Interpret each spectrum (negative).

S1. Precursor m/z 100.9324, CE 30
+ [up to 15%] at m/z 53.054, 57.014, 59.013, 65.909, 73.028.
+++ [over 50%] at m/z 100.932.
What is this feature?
No formula scored well. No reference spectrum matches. Elutes at 873 s.

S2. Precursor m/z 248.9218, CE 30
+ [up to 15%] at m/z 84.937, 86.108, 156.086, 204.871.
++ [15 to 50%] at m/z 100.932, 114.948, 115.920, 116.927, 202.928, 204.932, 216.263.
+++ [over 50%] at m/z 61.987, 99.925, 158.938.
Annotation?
Reads as inorganic or metal-containing ion. Elutes at 868 s.

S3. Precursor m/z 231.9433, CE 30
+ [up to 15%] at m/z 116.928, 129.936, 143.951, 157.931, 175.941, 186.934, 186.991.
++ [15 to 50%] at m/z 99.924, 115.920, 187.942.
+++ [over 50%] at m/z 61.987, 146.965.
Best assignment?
Reads as inorganic or metal-containing ion. The spectrum may be mixed. Elutes at 884 s.

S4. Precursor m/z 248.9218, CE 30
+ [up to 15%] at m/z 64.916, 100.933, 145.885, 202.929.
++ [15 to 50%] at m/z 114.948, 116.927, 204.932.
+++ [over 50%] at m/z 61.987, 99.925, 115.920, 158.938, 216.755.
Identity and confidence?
Reads as inorganic or metal-containing ion. Elutes at 877 s.

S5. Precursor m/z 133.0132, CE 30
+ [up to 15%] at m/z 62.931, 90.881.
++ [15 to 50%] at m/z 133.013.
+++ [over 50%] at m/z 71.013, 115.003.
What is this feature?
Ion formula probably C4H5O5-. Elutes at 877 s.
Assigned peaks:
71.013 C3H3O2-
115.003 C4H3O4-
133.013 precursor

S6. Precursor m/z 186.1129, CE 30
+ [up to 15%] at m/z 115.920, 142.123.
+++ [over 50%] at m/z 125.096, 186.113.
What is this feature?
[M-H]- of C9H17NO3; best candidate, uncertain: 9-amino-9-oxononanoic acid, NC(=O)CCCCCCCC(=O)O. Likely class: Fatty Acyls. Elutes at 871 s.
Candidates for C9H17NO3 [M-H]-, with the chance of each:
9-amino-9-oxononanoic acid, NC(=O)CCCCCCCC(=O)O (0.50)
8-amino-2-methyl-8-oxooctanoic acid, CC(CCCCCC(N)=O)C(=O)O (0.04)
not listed (0.46)
Assigned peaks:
125.096 C8H13O-
142.123 C8H16NO-
186.113 precursor

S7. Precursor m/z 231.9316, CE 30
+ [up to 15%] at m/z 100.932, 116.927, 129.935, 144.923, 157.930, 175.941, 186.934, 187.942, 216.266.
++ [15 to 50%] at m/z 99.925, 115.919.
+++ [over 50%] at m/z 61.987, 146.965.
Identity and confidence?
Reads as inorganic or metal-containing ion. Elutes at 884 s.

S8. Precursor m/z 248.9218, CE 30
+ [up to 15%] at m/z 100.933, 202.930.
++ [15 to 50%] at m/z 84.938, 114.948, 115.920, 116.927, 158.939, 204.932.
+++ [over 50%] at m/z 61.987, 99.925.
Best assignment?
Reads as inorganic or metal-containing ion. Elutes at 887 s.

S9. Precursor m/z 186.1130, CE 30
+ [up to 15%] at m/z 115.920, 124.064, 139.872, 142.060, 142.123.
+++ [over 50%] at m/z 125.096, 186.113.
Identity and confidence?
[M-H]- of C9H17NO3; best candidate, uncertain: 9-amino-9-oxononanoic acid, NC(=O)CCCCCCCC(=O)O. Likely class: Fatty Acyls. Elutes at 878 s.
Candidates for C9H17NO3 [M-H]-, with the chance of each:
9-amino-9-oxononanoic acid, NC(=O)CCCCCCCC(=O)O (0.50)
8-amino-2-methyl-8-oxooctanoic acid, CC(CCCCCC(N)=O)C(=O)O (0.04)
not listed (0.46)
Assigned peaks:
125.096 C8H13O-
142.123 C8H16NO-
186.113 precursor

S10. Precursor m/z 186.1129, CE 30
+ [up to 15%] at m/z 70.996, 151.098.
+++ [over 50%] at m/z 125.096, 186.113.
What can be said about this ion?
C9H16NO3-; most likely C9H17NO3 as [M-H]-. No structure assigned. Elutes at 875 s.
Assigned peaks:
125.096 C8H13O-
186.113 precursor

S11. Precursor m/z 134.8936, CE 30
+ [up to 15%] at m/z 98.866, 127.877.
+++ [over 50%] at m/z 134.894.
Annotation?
Reads as inorganic or metal-containing ion. This scan alone may not settle the call. Elutes at 871 s.

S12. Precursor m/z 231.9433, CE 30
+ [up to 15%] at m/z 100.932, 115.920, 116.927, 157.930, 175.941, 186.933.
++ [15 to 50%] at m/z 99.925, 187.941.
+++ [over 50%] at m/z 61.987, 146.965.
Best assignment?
Reads as inorganic or metal-containing ion. Elutes at 877 s.

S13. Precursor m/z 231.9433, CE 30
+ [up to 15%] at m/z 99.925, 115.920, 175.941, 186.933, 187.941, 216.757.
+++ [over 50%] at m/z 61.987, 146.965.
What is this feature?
Reads as inorganic or metal-containing ion. Elutes at 870 s.

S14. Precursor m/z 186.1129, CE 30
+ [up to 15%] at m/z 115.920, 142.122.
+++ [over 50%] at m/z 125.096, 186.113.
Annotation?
[M-H]- of C9H17NO3; best candidate, uncertain: 9-amino-9-oxononanoic acid, NC(=O)CCCCCCCC(=O)O. Likely class: Fatty Acyls. Elutes at 888 s.
Candidates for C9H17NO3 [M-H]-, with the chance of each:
9-amino-9-oxononanoic acid, NC(=O)CCCCCCCC(=O)O (0.50)
8-amino-2-methyl-8-oxooctanoic acid, CC(CCCCCC(N)=O)C(=O)O (0.04)
not listed (0.46)
Assigned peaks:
125.096 C8H13O-
142.122 C8H16NO-
186.113 precursor

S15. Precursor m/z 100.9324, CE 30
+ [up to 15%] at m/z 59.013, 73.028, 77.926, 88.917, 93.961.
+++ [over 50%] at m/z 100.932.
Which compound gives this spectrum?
No formula scored well. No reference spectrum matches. Elutes at 886 s.

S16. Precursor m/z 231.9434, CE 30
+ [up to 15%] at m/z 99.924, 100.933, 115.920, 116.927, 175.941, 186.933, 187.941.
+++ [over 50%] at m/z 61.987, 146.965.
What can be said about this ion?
Reads as inorganic or metal-containing ion. Elutes at 873 s.

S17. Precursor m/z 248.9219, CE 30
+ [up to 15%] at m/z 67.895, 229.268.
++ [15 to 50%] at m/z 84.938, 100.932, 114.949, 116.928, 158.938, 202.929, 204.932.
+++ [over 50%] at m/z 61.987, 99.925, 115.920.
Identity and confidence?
Reads as inorganic or metal-containing ion. Elutes at 881 s.

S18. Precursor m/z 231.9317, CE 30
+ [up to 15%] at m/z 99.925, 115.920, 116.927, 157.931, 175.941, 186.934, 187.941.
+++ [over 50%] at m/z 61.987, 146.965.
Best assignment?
Reads as inorganic or metal-containing ion. The spectrum may be mixed. Elutes at 874 s.

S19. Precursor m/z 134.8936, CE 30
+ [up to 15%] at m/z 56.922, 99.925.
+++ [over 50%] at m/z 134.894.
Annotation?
Reads as inorganic or metal-containing ion. This scan alone may not settle the call. Elutes at 882 s.

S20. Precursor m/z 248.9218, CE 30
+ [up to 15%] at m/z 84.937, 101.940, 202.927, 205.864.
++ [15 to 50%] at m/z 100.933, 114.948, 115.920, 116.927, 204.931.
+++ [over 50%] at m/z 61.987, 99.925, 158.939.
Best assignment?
Reads as inorganic or metal-containing ion. Elutes at 884 s.

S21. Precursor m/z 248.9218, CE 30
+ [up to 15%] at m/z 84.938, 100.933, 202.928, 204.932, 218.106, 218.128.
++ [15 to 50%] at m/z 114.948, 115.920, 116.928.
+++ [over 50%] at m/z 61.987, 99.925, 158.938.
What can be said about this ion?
Reads as inorganic or metal-containing ion. Elutes at 874 s.

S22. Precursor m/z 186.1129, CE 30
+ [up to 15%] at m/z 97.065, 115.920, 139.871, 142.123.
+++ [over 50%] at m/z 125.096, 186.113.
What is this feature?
[M-H]- of C9H17NO3; best candidate, uncertain: 9-amino-9-oxononanoic acid, NC(=O)CCCCCCCC(=O)O. Likely class: Fatty Acyls. Elutes at 884 s.
Candidates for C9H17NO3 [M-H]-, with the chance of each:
9-amino-9-oxononanoic acid, NC(=O)CCCCCCCC(=O)O (0.50)
8-amino-2-methyl-8-oxooctanoic acid, CC(CCCCCC(N)=O)C(=O)O (0.04)
not listed (0.46)
Assigned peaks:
97.065 C6H9O-
125.096 C8H13O-
142.123 C8H16NO-
186.113 precursor

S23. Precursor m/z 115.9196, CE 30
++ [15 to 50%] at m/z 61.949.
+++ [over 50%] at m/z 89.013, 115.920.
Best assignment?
Reads as inorganic or metal-containing ion. This scan alone may not settle the call. Elutes at 873 s.

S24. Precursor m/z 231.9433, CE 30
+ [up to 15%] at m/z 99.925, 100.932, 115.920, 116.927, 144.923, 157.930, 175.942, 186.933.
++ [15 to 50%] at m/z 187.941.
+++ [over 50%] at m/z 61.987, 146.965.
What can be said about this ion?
Reads as inorganic or metal-containing ion. The spectrum may be mixed. Elutes at 880 s.

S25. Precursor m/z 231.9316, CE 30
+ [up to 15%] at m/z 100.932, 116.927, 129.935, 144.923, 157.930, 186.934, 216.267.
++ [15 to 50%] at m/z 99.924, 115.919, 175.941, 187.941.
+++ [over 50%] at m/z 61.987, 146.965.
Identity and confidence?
Reads as inorganic or metal-containing ion. Elutes at 887 s.

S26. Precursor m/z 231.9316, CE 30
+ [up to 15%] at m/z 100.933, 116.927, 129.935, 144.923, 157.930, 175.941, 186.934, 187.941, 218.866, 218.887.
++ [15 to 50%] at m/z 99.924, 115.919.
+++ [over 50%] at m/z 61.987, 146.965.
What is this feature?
Reads as inorganic or metal-containing ion. The spectrum may be mixed. Elutes at 877 s.

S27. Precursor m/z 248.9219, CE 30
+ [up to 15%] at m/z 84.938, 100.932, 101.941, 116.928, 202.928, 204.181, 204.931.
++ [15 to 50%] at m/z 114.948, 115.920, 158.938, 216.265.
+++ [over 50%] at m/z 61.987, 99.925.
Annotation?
Reads as inorganic or metal-containing ion. Elutes at 871 s.

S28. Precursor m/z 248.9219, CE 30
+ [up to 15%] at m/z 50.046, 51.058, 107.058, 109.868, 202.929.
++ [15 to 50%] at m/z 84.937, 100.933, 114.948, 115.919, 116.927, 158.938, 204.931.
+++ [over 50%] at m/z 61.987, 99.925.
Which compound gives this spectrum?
Reads as inorganic or metal-containing ion. Elutes at 891 s.

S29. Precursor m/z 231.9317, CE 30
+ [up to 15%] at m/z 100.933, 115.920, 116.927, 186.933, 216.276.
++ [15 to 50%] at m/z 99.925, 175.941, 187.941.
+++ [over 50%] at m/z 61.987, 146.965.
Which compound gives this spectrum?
Reads as inorganic or metal-containing ion. Elutes at 881 s.

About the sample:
Sample origin: Arabidopsis thaliana
Instrument: Thermo Q Exactive HF hybrid Orbitrap
Material: plant tissue
Method: HILIC amide, negative mode
Project: Arabidopsis Nit1 knockout metabolomics
